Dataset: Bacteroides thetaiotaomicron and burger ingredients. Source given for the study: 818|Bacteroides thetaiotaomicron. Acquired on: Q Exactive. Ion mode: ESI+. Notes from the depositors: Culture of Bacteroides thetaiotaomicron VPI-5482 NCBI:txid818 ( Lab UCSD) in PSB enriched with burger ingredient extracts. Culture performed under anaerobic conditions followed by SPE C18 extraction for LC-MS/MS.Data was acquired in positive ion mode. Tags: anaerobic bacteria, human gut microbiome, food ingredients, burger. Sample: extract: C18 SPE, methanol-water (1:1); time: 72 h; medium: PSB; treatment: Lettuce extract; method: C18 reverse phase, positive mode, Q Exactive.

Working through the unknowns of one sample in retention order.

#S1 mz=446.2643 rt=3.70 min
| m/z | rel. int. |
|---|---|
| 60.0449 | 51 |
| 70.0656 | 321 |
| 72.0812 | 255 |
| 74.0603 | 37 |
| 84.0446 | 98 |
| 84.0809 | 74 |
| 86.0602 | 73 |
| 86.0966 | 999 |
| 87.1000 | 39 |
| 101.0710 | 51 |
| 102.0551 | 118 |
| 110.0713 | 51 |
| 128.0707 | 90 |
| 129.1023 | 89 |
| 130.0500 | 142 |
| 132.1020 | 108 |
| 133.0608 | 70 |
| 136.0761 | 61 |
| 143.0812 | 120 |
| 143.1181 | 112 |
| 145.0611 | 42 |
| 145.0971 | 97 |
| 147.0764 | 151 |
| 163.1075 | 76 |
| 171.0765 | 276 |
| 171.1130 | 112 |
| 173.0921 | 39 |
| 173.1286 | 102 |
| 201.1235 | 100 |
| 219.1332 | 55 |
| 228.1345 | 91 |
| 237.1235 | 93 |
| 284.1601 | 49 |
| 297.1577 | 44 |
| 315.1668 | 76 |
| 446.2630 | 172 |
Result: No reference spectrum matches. Candidate ion formulas, none certain: C24H36N3O5+, score 0.40. By mass alone: 173.1286 C8H17N2O2+, 171.1130 C8H15N2O2+, 171.0765 C7H11N2O3+, 163.1075 C6H15N2O3+, 147.0764 C5H11N2O3+, 145.0971 C6H13N2O2+, 143.1181 C7H15N2O+, 143.0812 C6H11N2O2+, 136.0761 C8H10NO+, 132.1020 C6H14NO2+, 130.0500 C5H8NO3+, 129.1023 C6H13N2O+, 128.0707 C6H10NO2+, 110.0713 C5H8N3+, 102.0551 C4H8NO2+, 101.0710 C4H9N2O+, 86.0966 C5H12N+, 86.0602 C4H8NO+, 84.0809 C5H10N+, 84.0446 C4H6NO+, 72.0812 C4H10N+, 70.0656 C4H8N+, 60.0449 C2H6NO+. Commonly read as 86.0966 (leucine or isoleucine immonium), 70.0656 (proline immonium), though other structures fit.

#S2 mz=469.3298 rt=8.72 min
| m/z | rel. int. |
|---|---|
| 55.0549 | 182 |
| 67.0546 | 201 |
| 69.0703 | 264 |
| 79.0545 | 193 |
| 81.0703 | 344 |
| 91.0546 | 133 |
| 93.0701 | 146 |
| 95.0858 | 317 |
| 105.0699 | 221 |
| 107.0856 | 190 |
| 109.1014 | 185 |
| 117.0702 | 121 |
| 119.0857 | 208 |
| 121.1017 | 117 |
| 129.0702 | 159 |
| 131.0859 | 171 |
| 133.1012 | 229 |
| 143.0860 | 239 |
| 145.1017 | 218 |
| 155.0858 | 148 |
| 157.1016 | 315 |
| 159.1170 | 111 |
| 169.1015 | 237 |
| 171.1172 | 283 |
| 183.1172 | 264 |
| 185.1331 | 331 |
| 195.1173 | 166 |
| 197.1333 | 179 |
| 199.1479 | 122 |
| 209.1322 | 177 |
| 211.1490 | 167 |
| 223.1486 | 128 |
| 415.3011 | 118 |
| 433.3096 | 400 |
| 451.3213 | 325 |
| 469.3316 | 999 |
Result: Tentative composition C30H45O4+. This scan alone may not settle the call. Confidence 0.58.
Annotated peaks: 469.3316 = C30H45O4+ precursor; 451.3213 = C30H43O3+; 433.3096 = C30H41O2+; 415.3011 = C30H39O+; 223.1486 = C17H19+; 211.1490 = C16H19+; 209.1322 = C16H17+; 199.1479 = C15H19+; 197.1333 = C15H17+; 195.1173 = C15H15+; 185.1331 = C14H17+; 183.1172 = C14H15+; 171.1172 = C13H15+; 169.1015 = C13H13+; 159.1170 = C12H15+; 157.1016 = C12H13+; 155.0858 = C12H11+; 145.1017 = C11H13+; 143.0860 = C11H11+; 133.1012 = C10H13+; 131.0859 = C10H11+; 129.0702 = C10H9+; 121.1017 = C9H13+; 119.0857 = C9H11+; 117.0702 = C9H9+; 109.1014 = C8H13+; 107.0856 = C8H11+; 105.0699 = C8H9+; 95.0858 = C7H11+; 93.0701 = C7H9+; 91.0546 = C7H7+; 81.0703 = C6H9+; 79.0545 = C6H7+; 69.0703 = C5H9+; 67.0546 = C5H7+; 55.0549 = C4H7+

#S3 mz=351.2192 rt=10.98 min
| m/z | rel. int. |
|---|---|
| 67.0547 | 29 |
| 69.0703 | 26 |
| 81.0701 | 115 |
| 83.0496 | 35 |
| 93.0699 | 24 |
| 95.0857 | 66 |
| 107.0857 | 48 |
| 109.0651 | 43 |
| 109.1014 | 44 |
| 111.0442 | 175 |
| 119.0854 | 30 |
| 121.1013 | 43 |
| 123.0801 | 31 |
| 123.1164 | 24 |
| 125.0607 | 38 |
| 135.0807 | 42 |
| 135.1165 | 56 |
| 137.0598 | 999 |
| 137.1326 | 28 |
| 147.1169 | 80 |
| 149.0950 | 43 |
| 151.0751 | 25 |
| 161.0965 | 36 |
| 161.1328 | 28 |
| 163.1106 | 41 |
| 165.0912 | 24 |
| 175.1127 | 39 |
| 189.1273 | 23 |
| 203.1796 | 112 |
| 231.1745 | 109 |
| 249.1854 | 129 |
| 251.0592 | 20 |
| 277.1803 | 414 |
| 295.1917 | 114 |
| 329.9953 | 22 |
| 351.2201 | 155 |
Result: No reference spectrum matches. No formula scored well. By mass alone: 147.1169 C11H15+, 135.1165 C10H15+, 111.0442 C6H7O2+, 95.0857 C7H11+, 81.0701 C6H9+.

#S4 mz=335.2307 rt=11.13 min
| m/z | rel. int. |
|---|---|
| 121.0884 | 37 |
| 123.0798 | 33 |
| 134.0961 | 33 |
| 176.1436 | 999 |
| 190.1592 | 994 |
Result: Tentative composition C19H31N2O3+. Confidence 0.63.
Annotated peaks: 190.1592 = C13H20N+; 176.1436 = C12H18N+

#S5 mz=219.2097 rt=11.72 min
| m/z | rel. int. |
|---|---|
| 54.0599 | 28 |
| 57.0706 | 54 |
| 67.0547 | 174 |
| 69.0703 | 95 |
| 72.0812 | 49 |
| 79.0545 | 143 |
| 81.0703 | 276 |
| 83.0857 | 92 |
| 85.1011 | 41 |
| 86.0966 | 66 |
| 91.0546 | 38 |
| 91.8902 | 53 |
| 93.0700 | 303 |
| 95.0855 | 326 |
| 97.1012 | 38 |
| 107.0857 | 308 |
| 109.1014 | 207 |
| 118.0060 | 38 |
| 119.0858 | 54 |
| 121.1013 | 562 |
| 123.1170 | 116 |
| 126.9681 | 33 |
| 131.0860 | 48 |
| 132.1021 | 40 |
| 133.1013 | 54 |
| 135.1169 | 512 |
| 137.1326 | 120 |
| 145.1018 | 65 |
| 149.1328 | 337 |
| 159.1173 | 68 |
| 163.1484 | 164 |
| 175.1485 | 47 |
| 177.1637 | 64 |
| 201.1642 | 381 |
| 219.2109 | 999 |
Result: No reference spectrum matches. No formula scored well. Neutral losses: C3H6 to 177.1637. By mass alone: 163.1484 C12H19+, 149.1328 C11H17+, 137.1326 C10H17+, 135.1169 C10H15+, 133.1013 C10H13+, 123.1170 C9H15+, 121.1013 C9H13+, 119.0858 C9H11+, 109.1014 C8H13+, 107.0857 C8H11+, 97.1012 C7H13+, 95.0855 C7H11+, 93.0700 C7H9+, 91.0546 C7H7+, 85.1011 C6H13+, 83.0857 C6H11+, 81.0703 C6H9+, 79.0545 C6H7+, 69.0703 C5H9+, 67.0547 C5H7+.

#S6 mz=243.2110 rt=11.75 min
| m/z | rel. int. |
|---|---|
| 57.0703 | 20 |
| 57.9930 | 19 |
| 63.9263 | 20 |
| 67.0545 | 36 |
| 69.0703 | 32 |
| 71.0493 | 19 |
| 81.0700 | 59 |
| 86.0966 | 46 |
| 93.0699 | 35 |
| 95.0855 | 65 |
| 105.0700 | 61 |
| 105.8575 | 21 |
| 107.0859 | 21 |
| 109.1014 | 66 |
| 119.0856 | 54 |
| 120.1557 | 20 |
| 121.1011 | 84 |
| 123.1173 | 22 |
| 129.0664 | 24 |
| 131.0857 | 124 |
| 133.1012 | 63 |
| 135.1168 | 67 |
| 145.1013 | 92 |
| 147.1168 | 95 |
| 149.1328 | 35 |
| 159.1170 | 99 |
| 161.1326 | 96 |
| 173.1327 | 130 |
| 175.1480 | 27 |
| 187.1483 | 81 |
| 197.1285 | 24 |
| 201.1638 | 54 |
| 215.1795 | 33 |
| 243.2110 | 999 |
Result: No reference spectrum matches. No formula scored well. Neutral losses: C2H4 to 215.1795, C3H6 to 201.1638, C4H8 to 187.1483, C5H8 to 175.1480. By mass alone: 173.1327 C13H17+, 161.1326 C12H17+, 159.1170 C12H15+, 149.1328 C11H17+, 147.1168 C11H15+, 145.1013 C11H13+, 135.1168 C10H15+, 133.1012 C10H13+, 131.0857 C10H11+, 123.1173 C9H15+, 121.1011 C9H13+, 119.0856 C9H11+, 109.1014 C8H13+, 107.0859 C8H11+, 105.0700 C8H9+, 95.0855 C7H11+, 93.0699 C7H9+, 81.0700 C6H9+, 69.0703 C5H9+, 67.0545 C5H7+, 57.0703 C4H9+.
